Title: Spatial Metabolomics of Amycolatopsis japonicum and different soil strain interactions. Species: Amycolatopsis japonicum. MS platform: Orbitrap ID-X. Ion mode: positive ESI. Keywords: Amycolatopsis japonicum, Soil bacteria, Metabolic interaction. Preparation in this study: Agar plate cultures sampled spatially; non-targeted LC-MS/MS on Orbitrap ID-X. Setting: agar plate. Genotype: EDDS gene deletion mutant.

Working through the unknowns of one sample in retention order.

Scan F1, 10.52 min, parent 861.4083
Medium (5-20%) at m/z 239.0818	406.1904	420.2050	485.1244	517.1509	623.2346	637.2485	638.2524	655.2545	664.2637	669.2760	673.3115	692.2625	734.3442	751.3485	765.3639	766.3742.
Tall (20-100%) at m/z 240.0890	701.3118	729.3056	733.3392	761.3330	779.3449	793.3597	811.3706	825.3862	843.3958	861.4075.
Mass differences fit H2O to 843.3958, 2 H2O to 825.3862.

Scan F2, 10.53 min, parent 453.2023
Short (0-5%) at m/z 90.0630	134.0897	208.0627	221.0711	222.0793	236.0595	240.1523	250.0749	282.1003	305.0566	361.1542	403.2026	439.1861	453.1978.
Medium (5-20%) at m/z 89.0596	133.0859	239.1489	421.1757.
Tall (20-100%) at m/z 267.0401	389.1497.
Tentative composition C25H29N2O6+.
Peak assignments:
453.1978 precursor
421.1757 C24H25N2O5+ (loss of CH4O)
389.1497 C23H21N2O4+ (loss of C2H8O2)

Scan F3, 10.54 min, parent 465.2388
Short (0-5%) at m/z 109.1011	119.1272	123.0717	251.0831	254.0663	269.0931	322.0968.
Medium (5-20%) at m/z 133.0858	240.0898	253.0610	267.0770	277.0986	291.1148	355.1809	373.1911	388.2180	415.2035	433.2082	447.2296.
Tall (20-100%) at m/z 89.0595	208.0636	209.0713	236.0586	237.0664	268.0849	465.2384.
Small ions: 133.0858 C6H13O3+, 89.0595 C4H9O2+. Commonly read as 89.0595 (polyethylene glycol unit), though other structures fit.
